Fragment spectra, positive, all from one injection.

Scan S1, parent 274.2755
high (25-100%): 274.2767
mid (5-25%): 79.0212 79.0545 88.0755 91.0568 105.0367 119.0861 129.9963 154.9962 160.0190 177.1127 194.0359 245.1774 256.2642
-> Best ion formula, uncertain: C16H36NO2+. RT 155 s.

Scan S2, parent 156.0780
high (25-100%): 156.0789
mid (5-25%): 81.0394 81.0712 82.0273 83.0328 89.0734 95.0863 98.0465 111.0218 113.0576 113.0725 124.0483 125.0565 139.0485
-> Losses from the precursor: HNCO to 113.0725. Small ions: 95.0863 C7H11+, 81.0712 C6H9+. No confident formula. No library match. RT 146 s.

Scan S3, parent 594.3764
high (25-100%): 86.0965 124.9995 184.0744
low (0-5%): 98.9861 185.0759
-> Likely the lipid PC 21:1;O (C29H57NO9P, [M]+). (p = 0.82). RT 184 s.
Peak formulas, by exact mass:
  86.0965 C5H12N+

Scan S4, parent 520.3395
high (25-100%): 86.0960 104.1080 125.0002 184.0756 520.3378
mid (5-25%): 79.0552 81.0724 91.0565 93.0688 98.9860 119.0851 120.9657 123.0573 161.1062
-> C26H51NO7P+; most likely C26H50NO7P as [M+H]+. No structure assigned. (p = 0.91). RT 173 s.
Peak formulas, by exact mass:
  79.0552 C6H7+
  86.0960 C5H12N+
  93.0688 C7H9+
  104.1080 C5H14NO+
  119.0851 C9H11+

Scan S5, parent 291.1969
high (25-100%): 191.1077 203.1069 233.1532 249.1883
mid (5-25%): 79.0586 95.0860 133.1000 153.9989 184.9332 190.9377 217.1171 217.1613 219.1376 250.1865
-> Best ion formula, uncertain: C18H27O3+. This scan alone may not settle the call. RT 180 s.

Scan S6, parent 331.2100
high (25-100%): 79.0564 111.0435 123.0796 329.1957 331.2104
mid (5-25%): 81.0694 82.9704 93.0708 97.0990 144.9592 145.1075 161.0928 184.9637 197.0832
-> Small ions: 145.1075 C5H13N4O+, 93.0708 C7H9+. No confident formula. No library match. RT 145 s.

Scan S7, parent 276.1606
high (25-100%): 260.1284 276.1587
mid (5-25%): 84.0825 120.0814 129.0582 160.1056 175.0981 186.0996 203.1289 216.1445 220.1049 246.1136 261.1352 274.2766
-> C16H22NO3+; most likely C16H21NO3 as [M+H]+. No structure assigned. (p = 0.79). RT 180 s.
Peak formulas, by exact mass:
  120.0814 C8H10N+ (loss of C8H12O3)
  246.1136 C14H16NO3+ (loss of C2H6)
  260.1284 C15H18NO3+ (loss of CH4)
  261.1352 C15H19NO3+•
  276.1587 C16H22NO3+ precursor

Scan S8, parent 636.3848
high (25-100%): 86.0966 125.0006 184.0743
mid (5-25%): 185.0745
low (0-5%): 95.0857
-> Best ion formula, uncertain: C31H59NO10P+. RT 181 s.
Peak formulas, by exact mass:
  86.0966 C5H12N+
  95.0857 C7H11+

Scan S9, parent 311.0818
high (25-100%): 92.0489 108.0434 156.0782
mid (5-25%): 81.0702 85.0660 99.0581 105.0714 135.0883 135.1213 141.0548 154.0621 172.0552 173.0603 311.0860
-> Likely Sulfadimethoxine, COc1cc(NS(=O)(=O)c2ccc(N)cc2)nc(OC)n1 (C12H14N4O4S, [M+H]+). (p = 0.78). RT 182 s.
Chance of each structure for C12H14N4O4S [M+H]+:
  Sulfadimethoxine, COc1cc(NS(=O)(=O)c2ccc(N)cc2)nc(OC)n1 0.78
  sulphamoprine, COc1cc(OC)nc(NS(=O)(=O)c2ccc(N)cc2)n1 0.06
  Sulfadoxine, COc1ncnc(NS(=O)(=O)c2ccc(N)cc2)c1OC 0.04
  other 0.12
Peak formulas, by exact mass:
  81.0702 C6H9+
  85.0660 C5H9O+
  92.0489 C6H6N+ (*c1ccc(N)cc1)
  141.0548 C7H9O3+ (loss of C5H6N4OS)
  154.0621 C6H8N3O2+ (*Nc1cc(OC)nc(OC)n1)

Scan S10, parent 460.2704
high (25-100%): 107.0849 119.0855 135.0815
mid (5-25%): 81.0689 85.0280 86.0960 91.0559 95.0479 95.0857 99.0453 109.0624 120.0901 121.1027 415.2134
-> Best ion formula, uncertain: C26H38NO6+. This scan alone may not settle the call. (p = 0.88). RT 167 s.
Peak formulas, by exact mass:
  81.0689 C6H9+
  85.0280 C4H5O2+
  86.0960 C5H12N+
  95.0857 C7H11+
  99.0453 C5H7O2+
  107.0849 C8H11+
  119.0855 C9H11+
  135.0815 C9H11O+
  415.2134 C24H31O6+ (loss of C2H7N)

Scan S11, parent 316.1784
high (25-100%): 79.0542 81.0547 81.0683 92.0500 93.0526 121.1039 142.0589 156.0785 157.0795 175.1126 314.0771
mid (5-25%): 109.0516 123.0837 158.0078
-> Small ions: 92.0500 C6H6N+, 79.0542 C6H7+. No confident formula. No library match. RT 145 s.

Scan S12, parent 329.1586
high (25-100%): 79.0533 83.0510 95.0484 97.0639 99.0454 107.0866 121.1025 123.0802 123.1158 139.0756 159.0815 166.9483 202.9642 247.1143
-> Small ions: 121.1025 C9H13+, 107.0866 C8H11+, 99.0454 C5H7O2+. No confident formula. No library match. RT 144 s.

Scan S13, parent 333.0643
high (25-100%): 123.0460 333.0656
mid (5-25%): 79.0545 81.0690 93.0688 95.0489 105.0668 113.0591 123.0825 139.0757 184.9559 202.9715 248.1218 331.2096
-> Best ion formula, uncertain: C12H14N4NaO4S+. Another ion of the same compound would help confirm this. RT 148 s.

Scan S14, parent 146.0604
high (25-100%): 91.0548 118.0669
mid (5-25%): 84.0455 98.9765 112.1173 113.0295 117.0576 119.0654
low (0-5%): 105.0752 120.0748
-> Composition C9H8NO+; not identified further. This scan alone may not settle the call. RT 143 s.

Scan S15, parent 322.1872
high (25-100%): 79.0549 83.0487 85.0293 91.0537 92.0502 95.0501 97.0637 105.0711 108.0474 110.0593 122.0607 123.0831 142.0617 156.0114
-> Small ions: 105.0711 C8H9+, 95.0501 C6H7O+, 92.0502 C6H6N+, 85.0293 C4H5O2+, 79.0549 C6H7+. No confident formula. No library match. RT 152 s.

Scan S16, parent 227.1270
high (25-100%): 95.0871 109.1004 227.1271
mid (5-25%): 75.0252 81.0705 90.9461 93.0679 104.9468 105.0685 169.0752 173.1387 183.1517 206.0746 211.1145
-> Best ion formula, uncertain: C12H19O4+. Some main peaks are unassigned, so the spectrum may be mixed. RT 155 s.

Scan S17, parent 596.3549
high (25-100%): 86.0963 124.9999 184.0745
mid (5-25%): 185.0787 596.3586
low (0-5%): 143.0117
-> Likely the lipid PC 20:1;O2 (C28H54NO10P, [M+H]+). (p = 0.76). RT 178 s.
Peak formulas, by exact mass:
  86.0963 C5H12N+
  143.0117 C2H8O5P+
  596.3586 C28H55NO10P+ precursor

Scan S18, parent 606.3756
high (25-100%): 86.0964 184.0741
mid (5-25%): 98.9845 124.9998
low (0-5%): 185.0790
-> A weak lead: PC 22:2;O, C30H56NO9P, [M+H]+. (p = 0.54). RT 187 s.
Peak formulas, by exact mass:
  86.0964 C5H12N+
  98.9845 H4O4P+

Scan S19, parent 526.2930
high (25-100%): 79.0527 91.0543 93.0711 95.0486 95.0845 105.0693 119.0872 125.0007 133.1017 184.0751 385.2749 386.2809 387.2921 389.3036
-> Best ion formula, uncertain: C27H45NO7P+. (p = 0.52). RT 178 s.
Peak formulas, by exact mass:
  91.0543 C7H7+
  93.0711 C7H9+
  95.0486 C6H7O+
  95.0845 C7H11+
  105.0693 C8H9+
  133.1017 C10H13+
  385.2749 C25H37O3+ (loss of C2H8NO4P)
  387.2921 C25H39O3+ (loss of C2H6NO4P)
  389.3036 C25H41O3+ (loss of C2H4NO4P)

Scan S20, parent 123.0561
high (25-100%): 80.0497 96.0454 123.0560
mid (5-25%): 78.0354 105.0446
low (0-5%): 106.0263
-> Likely Nicotinamide, NC(=O)c1cccnc1 (C6H6N2O, [M+H]+). Class: Pyridines and derivatives. (p = 0.90). RT 162 s.
Chance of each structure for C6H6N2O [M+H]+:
  Nicotinamide, NC(=O)c1cccnc1 0.90
  other 0.10
Peak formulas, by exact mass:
  80.0497 C5H6N+ (loss of HNCO)
  96.0454 C5H6NO+ (loss of HCN)
  105.0446 C6H5N2+ (loss of H2O)
  123.0560 C6H7N2O+ precursor

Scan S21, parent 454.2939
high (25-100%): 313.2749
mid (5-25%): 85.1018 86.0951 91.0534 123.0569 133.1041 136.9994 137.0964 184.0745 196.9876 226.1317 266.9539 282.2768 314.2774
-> Best ion formula, uncertain: C21H45NO7P+. (p = 0.63). RT 173 s.
Peak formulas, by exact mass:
  85.1018 C6H13+
  91.0534 C7H7+
  136.9994 C3H6O4P+
  137.0964 C9H13O+
  313.2749 C19H37O3+ (loss of C2H8NO4P)

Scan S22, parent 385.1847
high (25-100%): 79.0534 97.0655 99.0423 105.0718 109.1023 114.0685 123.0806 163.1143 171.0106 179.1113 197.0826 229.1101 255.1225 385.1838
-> Small ions: 109.1023 C8H13+, 97.0655 C6H9O+. No confident formula. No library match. RT 155 s.

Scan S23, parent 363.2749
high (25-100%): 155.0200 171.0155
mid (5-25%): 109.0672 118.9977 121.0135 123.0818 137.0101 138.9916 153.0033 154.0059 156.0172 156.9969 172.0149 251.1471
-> Small ions: 123.0818 C8H11O+. No confident formula. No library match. RT 158 s.

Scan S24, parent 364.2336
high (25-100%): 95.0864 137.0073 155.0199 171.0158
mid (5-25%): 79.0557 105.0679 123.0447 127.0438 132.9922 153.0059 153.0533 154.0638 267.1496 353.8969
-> Small ions: 95.0864 C7H11+. No confident formula. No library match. RT 151 s.

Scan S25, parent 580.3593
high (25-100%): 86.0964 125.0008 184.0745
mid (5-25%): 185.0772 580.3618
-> C28H55NO9P+; most likely C28H54NO9P as [M+H]+. No structure assigned. (p = 0.93). RT 179 s.
Peak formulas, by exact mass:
  86.0964 C5H12N+
  580.3618 C28H55NO9P+ precursor

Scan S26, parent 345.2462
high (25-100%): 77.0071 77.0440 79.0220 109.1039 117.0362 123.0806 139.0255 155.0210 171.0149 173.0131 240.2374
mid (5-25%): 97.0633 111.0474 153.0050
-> No confident formula. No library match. RT 157 s.

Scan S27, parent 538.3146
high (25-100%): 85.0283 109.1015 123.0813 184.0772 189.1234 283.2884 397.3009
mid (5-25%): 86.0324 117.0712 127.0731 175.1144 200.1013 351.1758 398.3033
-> Best ion formula, uncertain: C25H49NO9P+. This scan alone may not settle the call. RT 182 s.

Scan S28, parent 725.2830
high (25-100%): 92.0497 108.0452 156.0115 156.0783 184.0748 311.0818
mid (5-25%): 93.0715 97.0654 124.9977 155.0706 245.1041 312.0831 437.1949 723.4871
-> Small ions: 108.0452 C6H6NO+, 92.0497 C6H6N+. No confident formula. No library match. RT 167 s.

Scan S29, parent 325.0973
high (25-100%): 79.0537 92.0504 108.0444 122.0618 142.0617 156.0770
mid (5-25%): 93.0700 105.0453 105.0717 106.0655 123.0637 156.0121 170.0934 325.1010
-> C13H17N4O4S+; most likely C13H16N4O4S as [M+H]+. No structure assigned. (p = 0.83). RT 151 s.
Peak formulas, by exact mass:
  79.0537 C6H7+
  92.0504 C6H6N+
  93.0700 C7H9+
  105.0453 C6H5N2+
  106.0655 C7H8N+
  108.0444 C6H6NO+
  142.0617 C5H8N3O2+ (loss of C8H9NO2S)
  156.0121 C6H6NO2S+ (loss of C7H11N3O2)
  156.0770 C6H10N3O2+ (loss of C7H7NO2S)
  170.0934 C7H12N3O2+ (loss of C6H5NO2S)

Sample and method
Mass spectrometer: maXis
Run type: blank
Title: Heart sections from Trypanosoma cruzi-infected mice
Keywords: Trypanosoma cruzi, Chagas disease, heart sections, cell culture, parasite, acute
